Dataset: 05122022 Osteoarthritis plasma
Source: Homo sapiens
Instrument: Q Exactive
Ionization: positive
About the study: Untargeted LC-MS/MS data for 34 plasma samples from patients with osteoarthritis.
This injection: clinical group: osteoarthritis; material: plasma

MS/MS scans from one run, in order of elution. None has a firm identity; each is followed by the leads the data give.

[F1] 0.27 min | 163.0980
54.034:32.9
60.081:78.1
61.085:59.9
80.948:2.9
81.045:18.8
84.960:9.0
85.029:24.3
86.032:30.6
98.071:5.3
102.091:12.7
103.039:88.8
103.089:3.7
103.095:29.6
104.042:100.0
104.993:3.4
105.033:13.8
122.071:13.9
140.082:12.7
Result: Composition C8H11N4+; not identified further. This scan alone may not settle the call.

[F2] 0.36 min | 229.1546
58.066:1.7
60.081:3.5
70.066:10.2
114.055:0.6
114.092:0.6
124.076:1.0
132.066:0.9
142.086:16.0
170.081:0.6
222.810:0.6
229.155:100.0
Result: [M]+ of C11H21N2O3, probably Tmap, CC(C(=O)N1CCCC1C(=O)[O-])[N+](C)(C)C. Class: Carboxylic acids and derivatives.
Chance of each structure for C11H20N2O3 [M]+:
- Tmap, CC(C(=O)N1CCCC1C(=O)[O-])[N+](C)(C)C (0.70)
- something else (0.30)
Assigned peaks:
- 58.066 = C3H8N+
- 60.081 = C3H10N+ protonated trimethylamine
- 70.066 = C4H8N+ pyrrolinium (proline/pyrrolidine immonium)
- 124.076 = C7H10NO+
- 132.066 = C5H10NO3+ loss of C6H11N
- 142.086 = C7H12NO2+ loss of C4H9NO
- 229.155 = C11H21N2O3+ (precursor)

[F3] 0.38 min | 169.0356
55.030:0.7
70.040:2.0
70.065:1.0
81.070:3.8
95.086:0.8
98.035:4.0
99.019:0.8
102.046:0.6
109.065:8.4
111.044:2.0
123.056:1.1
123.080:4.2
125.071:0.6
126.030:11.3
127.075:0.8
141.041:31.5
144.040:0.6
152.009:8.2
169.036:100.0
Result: Tentatively Uric acid, O=c1[nH]c(=O)c2[nH]c(O)nc2[nH]1 (C5H4N4O3, [M+H]+). Class: Imidazopyrimidines.
Chance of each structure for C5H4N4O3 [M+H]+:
- Uric acid, O=c1[nH]c(=O)c2[nH]c(O)nc2[nH]1 (0.62)
- 2,4-dihydro-1H-pyrazolo[4,3-d]pyrimidine-3,5,7-trione, O=c1[nH]c(=O)c2[nH][nH]c(=O)c2[nH]1 (0.16)
- 5-amino-3,6-dihydro-[1,3]oxazolo[4,5-d]pyrimidine-2,7-dione, Nc1nc2[nH]c(=O)oc2c(=O)[nH]1 (0.06)
- something else (0.16)
Assigned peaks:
- 98.035 = C3H4N3O+ loss of C2HNO2
- 126.030 = C4H4N3O2+ loss of HNCO
- 141.041 = C4H5N4O2+ loss of CO
- 169.036 = C5H5N4O3+ (precursor)

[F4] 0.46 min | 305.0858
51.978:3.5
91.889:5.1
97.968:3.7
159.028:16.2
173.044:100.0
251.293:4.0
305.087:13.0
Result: Ion C11H14N4NaO5+, likely [M+Na]+ of C11H14N4O5; structure open. This scan alone may not settle the call.
Assigned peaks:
- 159.028 = C5H4N4NaO+
- 173.044 = C6H6N4NaO+
- 305.087 = C11H14N4NaO5+ (precursor)

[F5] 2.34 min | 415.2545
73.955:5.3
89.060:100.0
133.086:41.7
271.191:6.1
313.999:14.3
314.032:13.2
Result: [M+H]+ of C18H38O10, probably Nonaethylene glycol, OCCOCCOCCOCCOCCOCCOCCOCCOCCO.
Chance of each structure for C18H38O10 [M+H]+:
- Nonaethylene glycol, OCCOCCOCCOCCOCCOCCOCCOCCOCCO (0.75)
- OCCOCCOCCOCC(COCCO)COCCOCCOCCO (0.06)
- something else (0.19)
Assigned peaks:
- 89.060 = C4H9O2+
- 133.086 = C6H13O3+
- 271.191 = C15H27O4+

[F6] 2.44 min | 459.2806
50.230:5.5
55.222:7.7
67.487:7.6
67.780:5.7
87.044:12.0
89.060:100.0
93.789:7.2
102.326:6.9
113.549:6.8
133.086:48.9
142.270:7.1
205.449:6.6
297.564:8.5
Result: C20H42O11, seen as [M+H]+; assigned to decaethylene glycol, OCCOCCOCCOCCOCCOCCOCCOCCOCCOCCO. Class: Organooxygen compounds.
Chance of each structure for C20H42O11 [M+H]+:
- decaethylene glycol, OCCOCCOCCOCCOCCOCCOCCOCCOCCOCCO (0.91)
- something else (0.09)
Assigned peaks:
- 87.044 = C4H7O2+
- 89.060 = C4H9O2+
- 133.086 = C6H13O3+

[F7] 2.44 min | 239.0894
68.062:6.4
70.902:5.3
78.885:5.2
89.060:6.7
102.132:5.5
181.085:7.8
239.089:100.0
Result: Composition C10H16NaO5+; not identified further. This ion alone may not settle the call.

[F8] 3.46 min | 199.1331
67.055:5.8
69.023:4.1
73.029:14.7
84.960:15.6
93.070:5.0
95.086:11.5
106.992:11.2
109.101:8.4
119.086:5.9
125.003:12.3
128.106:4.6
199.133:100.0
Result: Composition C11H19O3+; not identified further.
Assigned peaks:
- 67.055 = C5H7+
- 73.029 = C3H5O2+
- 93.070 = C7H9+
- 95.086 = C7H11+
- 109.101 = C8H13+ loss of C3H6O3
- 119.086 = C9H11+ loss of C2H8O3
- 199.133 = C11H19O3+ (precursor)

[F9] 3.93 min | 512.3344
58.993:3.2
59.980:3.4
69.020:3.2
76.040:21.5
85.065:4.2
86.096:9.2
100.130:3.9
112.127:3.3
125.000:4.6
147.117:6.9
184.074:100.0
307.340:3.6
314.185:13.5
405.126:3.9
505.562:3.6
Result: Tentatively the lipid LPC 16:0;O (C24H50NO8P, [M+H]+).
Assigned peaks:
- 76.040 = C2H6NO2+
- 85.065 = C5H9O+
- 86.096 = C5H12N+
- 125.000 = C2H6O4P+
- 147.117 = C11H15+
- 184.074 = C5H15NO4P+

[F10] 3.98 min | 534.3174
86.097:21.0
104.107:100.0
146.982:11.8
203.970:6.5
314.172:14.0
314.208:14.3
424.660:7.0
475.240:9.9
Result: Tentatively the lipid LPC 16:0;O (C24H50NO8P, [M+Na]+).
Assigned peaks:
- 86.097 = C5H12N+
- 104.107 = C5H14NO+
- 146.982 = C2H5NaO4P+

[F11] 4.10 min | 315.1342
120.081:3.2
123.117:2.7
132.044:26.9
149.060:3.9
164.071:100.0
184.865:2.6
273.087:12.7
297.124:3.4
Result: [M+H]+ of C17H18N2O4, probably COC(=O)Nc1ccc(Cc2ccc(NC(=O)OC)cc2)cc1. Class: Benzene and substituted derivatives.
Chance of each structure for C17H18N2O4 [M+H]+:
- COC(=O)Nc1ccc(Cc2ccc(NC(=O)OC)cc2)cc1 (0.72)
- something else (0.28)
Assigned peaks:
- 132.044 = C8H6NO+
- 164.071 = C9H10NO2+
- 273.087 = C14H13N2O4+ loss of C3H6

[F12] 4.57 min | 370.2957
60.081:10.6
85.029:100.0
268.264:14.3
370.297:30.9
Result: Ion C21H40NO4+, likely [M]+ of C21H40NO4; structure open. Class: Fatty Acyls.
Assigned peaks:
- 60.081 = C3H10N+
- 85.029 = C4H5O2+
- 268.264 = C17H34NO+
- 370.297 = C21H40NO4+ (precursor)

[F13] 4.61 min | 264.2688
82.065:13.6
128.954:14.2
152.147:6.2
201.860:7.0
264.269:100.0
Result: Tentative composition C18H34N+.

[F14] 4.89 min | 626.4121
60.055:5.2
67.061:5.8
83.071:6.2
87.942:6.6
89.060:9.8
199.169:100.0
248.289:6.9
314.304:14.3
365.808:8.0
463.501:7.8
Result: Tentative composition C30H60NO12+.
Assigned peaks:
- 89.060 = C4H9O2+
- 199.169 = C12H23O2+

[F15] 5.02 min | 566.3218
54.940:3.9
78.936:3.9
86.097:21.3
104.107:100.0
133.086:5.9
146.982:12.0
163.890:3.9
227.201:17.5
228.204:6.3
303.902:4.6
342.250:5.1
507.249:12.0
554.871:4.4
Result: Tentatively the lipid LPC 20:4 (C28H50NO7P, [M+Na]+).
Assigned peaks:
- 86.097 = C5H12N+
- 104.107 = C5H14NO+
- 146.982 = C2H5NaO4P+
- 227.201 = C14H27O2+
- 507.249 = C25H41NaO7P+ loss of C3H9N

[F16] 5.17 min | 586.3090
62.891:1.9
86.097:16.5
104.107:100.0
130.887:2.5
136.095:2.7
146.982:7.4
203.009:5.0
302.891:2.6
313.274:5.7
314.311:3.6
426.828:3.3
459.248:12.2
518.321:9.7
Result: By mass alone: 104.107 C5H14NO+, 86.097 C5H12N+. Often a marker: 104.107 (choline), 86.097 (leucine or isoleucine immonium); isomers are possible.

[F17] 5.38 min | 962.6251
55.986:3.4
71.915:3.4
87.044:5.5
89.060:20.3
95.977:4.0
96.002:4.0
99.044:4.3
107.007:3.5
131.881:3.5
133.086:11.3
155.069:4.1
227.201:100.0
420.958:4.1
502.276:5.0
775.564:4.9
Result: By mass alone: 133.086 C6H13O3+, 89.060 C4H9O2+, 87.044 C4H7O2+. Often a marker: 89.060 (polyethylene glycol unit); isomers are possible.

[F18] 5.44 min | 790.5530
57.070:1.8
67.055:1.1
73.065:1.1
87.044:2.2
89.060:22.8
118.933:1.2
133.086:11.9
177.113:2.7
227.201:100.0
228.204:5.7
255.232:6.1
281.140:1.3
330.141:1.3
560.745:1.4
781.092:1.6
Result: Likely CCCCCCCCCCCC(=O)OCCOCCOCCOCCOCCOCCOCCOCCOCCOCCOCCOCCOCCO or a close isomer (C38H76O15, [M+NH4]+). Class: Fatty Acyls.
Chance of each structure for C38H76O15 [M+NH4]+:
- CCCCCCCCCCCC(=O)OCCOCCOCCOCCOCCOCCOCCOCCOCCOCCOCCOCCOCCO (0.72)
- something else (0.28)
Assigned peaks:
- 89.060 = C4H9O2+
- 133.086 = C6H13O3+
- 227.201 = C14H27O2+
- 255.232 = C16H31O2+

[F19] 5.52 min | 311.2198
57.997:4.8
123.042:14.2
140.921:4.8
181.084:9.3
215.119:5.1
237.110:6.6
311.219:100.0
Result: Tentative composition C16H32NaO4+.
Assigned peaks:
- 123.042 = C5H8NaO2+
- 181.084 = C8H14NaO3+
- 311.219 = C16H32NaO4+ (precursor)

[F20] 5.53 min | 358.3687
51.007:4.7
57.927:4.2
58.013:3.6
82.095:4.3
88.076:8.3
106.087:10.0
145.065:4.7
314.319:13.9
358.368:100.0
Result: Composition C22H48NO2+; not identified further.
Chance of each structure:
- behenic-acid, CCCCCCCCCCCCCCCCCCCCCC(=O)O as [M+NH4]+ (0.30)
- 2-[2-hydroxyethyl(octadecan-2-yl)amino]ethanol, CCCCCCCCCCCCCCCCC(C)N(CCO)CCO as [M+H]+ (0.04)
- something else (0.66)
Assigned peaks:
- 88.076 = C4H10NO+
- 106.087 = C4H12NO2+
- 358.368 = C22H48NO2+ (precursor)

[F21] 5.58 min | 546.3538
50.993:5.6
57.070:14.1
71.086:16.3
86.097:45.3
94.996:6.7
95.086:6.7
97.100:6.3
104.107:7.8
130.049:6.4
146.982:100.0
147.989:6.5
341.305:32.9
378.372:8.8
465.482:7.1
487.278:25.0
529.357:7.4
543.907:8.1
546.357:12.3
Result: Ion C26H54NNaO7P+, likely [M+Na]+ of C26H54NO7P; structure open. Class: Glycerophospholipids.
Assigned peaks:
- 57.070 = C4H9+
- 71.086 = C5H11+
- 86.097 = C5H12N+
- 95.086 = C7H11+
- 97.100 = C7H13+
- 104.107 = C5H14NO+
- 130.049 = C3H9NNaO3+
- 146.982 = C2H5NaO4P+
- 341.305 = C21H41O3+
- 487.278 = C23H45NaO7P+ loss of C3H9N
- 546.357 = C26H54NNaO7P+ (precursor)

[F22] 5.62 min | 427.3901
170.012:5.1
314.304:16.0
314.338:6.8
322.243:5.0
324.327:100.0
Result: Ion C25H51N2O3+, likely [M+H]+ of C25H50N2O3; structure open.
Chance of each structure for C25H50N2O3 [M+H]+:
- carboxymethyl-dimethyl-[3-(octadecanoylamino)propyl]azanium, CCCCCCCCCCCCCCCCCC(=O)NCCC[N+](C)(C)CC(=O)[O-] (0.40)
- CC(C)CCCCCCCCCCCCCCC(=O)NCCC[N+](C)(C)CC(=O)[O-] (0.07)
- something else (0.53)
Assigned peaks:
- 324.327 = C21H42NO+
